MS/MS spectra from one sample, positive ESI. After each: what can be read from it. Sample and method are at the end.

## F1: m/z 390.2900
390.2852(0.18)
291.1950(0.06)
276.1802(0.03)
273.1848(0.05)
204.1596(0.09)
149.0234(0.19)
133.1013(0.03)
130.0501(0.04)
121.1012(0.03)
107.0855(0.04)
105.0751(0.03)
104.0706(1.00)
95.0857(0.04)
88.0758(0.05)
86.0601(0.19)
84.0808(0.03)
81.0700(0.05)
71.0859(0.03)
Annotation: Low-mass fragments fit 104.0706 C4H10NO2+, 88.0758 C4H10NO+, 86.0601 C4H8NO+. Formula: undetermined. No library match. Elutes at 3.1 min.

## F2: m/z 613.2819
516.2982(0.07) [C26H46NO7S+ (loss of H3NO3S)]
499.2916(0.06)
498.2881(0.17) [C23H48NO6S2+ (loss of C3HNO4)]
481.2811(0.13)
480.2777(0.40)
463.2704(0.33)
462.2673(1.00)
338.2554(0.13)
337.2523(0.46)
320.2453(0.06)
319.2417(0.25)
227.1433(0.16) [C16H19O+]
213.1637(0.08) [C16H21+]
209.1325(0.15)
208.0638(0.13) [C7H14NO4S+]
199.1481(0.08) [C15H19+]
159.1170(0.07) [C12H15+]
126.0219(0.42) [C2H8NO3S+]
Annotation: Tentatively 3-Sulfocholyltaurine, CC(CCC(=O)NCCS(=O)(=O)O)C1CCC2C3C(O)CC4CC(OS(=O)(=O)O)CCC4(C)C3CC(O)C12C or a related isomer (C26H45NO10S2, [M+NH4]+). Elutes at 3.2 min.
Ranked candidates for C26H45NO10S2 [M+NH4]+: 0.28 3-Sulfocholyltaurine, CC(CCC(=O)NCCS(=O)(=O)O)C1CCC2C3C(O)CC4CC(OS(=O)(=O)O)CCC4(C)C3CC(O)C12C; 0.14 CC(CCC(=O)NCCS(=O)(=O)O)C1CCC2C3C(OS(=O)(=O)O)CC4CC(O)CCC4(C)C3CC(O)C12C; 0.03 CC(CCC(=O)NCCS(=O)(=O)O)C1CCC2C3C(O)CC4CC(O)CCC4(C)C3CC(OS(=O)(=O)O)C12C (in silico); 0.55 not listed

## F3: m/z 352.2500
352.2491(1.00) [C20H34NO4+ (precursor)]
317.2104(0.06) [C20H29O3+ (loss of H2O + NH3)]
290.2111(0.11) [C18H28NO2+ (loss of C2H6O2)]
145.1012(0.03) [C11H13+]
133.1013(0.03)
131.0854(0.04) [C10H11+]
125.0960(0.05) [C8H13O+]
123.0806(0.04) [C8H11O+]
121.1011(0.04)
119.0855(0.04) [C9H11+]
109.1012(0.04) [C8H13+]
107.0858(0.05) [C8H11+]
95.0857(0.07) [C7H11+]
93.0700(0.05) [C7H9+]
84.0810(0.05) [C5H10N+]
81.0701(0.07) [C6H9+]
69.0701(0.04) [C5H9+]
67.0546(0.04) [C5H7+]
Annotation: Best ion formula, uncertain: C20H34NO4+. Elutes at 3.2 min.

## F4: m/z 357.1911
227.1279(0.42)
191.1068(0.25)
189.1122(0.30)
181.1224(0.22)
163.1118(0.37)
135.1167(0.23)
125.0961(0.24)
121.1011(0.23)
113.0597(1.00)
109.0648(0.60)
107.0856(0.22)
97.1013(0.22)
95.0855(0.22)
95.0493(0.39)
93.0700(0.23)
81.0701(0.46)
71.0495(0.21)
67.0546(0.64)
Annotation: Low-mass fragments fit 135.1167 C10H15+, 107.0856 C8H11+, 97.1013 C7H13+, 95.0855 C7H11+, 93.0700 C7H9+, 81.0701 C6H9+, 67.0546 C5H7+. Tentative formulas, best first: C19H25N4O3+, score 0.19. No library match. Elutes at 3.2 min.

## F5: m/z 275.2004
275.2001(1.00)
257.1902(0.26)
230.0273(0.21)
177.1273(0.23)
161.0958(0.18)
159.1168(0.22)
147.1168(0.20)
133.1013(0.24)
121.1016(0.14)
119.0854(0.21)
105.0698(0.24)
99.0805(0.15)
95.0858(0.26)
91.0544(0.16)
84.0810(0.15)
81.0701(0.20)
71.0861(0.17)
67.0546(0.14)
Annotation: Mass differences fit H2O to 257.1902. Low-mass fragments fit 159.1168 C12H15+, 147.1168 C11H15+, 119.0854 C9H11+, 105.0698 C8H9+, 95.0858 C7H11+, 91.0544 C7H7+, 84.0810 C5H10N+, 81.0701 C6H9+, 71.0861 C5H11+, 67.0546 C5H7+. Formula: undetermined. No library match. Elutes at 3.2 min.

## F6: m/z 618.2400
538.2800(0.07) [C26H45NNaO7S+ (loss of SO3)]
521.2718(0.09)
520.2696(0.28) [C26H43NNaO6S+ (loss of H2O4S)]
503.2614(0.05)
502.2594(0.18)
485.2510(0.06)
484.2489(0.19)
396.2594(0.08)
395.2562(0.27)
148.0039(1.00)
120.0808(0.08) [C8H10N+]
116.0706(0.07) [C5H10NO2+]
110.0711(0.05)
89.0599(0.06) [C4H9O2+]
86.0967(0.14) [C5H12N+]
84.0809(0.08) [C5H10N+]
72.0811(0.06) [C4H10N+]
70.0654(0.11) [C4H8N+]
Annotation: Tentatively 3-Sulfocholyltaurine, CC(CCC(=O)NCCS(=O)(=O)O)C1CCC2C3C(O)CC4CC(OS(=O)(=O)O)CCC4(C)C3CC(O)C12C or a related isomer (C26H45NO10S2, [M+Na]+). Class: Steroids and steroid derivatives. Elutes at 3.3 min.
Ranked candidates for C26H45NO10S2 [M+Na]+: 0.14 3-Sulfocholyltaurine, CC(CCC(=O)NCCS(=O)(=O)O)C1CCC2C3C(O)CC4CC(OS(=O)(=O)O)CCC4(C)C3CC(O)C12C; 0.04 CC(CCC(=O)NCCS(=O)(=O)O)C1CCC2C3C(OS(=O)(=O)O)CC4CC(O)CCC4(C)C3CC(O)C12C; 0.82 not listed

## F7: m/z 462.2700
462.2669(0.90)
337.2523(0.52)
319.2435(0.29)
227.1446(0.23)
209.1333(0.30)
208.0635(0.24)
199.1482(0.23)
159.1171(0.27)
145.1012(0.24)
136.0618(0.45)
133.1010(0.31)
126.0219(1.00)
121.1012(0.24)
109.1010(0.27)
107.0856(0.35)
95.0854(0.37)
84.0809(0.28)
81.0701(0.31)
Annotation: Low-mass fragments fit 159.1171 C12H15+, 145.1012 C11H13+, 109.1010 C8H13+, 107.0856 C8H11+, 95.0854 C7H11+, 84.0809 C5H10N+, 81.0701 C6H9+. Formula: undetermined. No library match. Elutes at 3.3 min.

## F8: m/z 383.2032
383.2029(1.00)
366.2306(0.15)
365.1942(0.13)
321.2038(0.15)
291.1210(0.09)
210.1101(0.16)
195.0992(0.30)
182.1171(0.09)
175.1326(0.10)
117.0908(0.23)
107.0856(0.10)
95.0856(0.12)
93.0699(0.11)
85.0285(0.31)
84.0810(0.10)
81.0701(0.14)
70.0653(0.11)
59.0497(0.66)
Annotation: Mass differences fit H2O to 365.1942. Low-mass fragments fit 107.0856 C8H11+, 95.0856 C7H11+, 93.0699 C7H9+, 85.0285 C4H5O2+, 84.0810 C5H10N+, 81.0701 C6H9+, 70.0653 C4H8N+, 59.0497 C3H7O+. Formula: undetermined. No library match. Elutes at 3.3 min.

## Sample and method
Organism or sample type: Mus musculus
Mass spectrometer: Q Exactive
Preparation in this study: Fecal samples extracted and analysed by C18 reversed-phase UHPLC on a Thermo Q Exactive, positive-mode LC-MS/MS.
Medium: regular chow diet
Time: before sleep disruption
Latitude and longitude as deposited: 42.06 N, 87.67 W
Material: feces
Strain: C57BL/6N
Method: C18 RP UHPLC, Q Exactive, positive mode
Treatment: control (no sleep disruption)
Title: ONR MouseStudy
MassIVE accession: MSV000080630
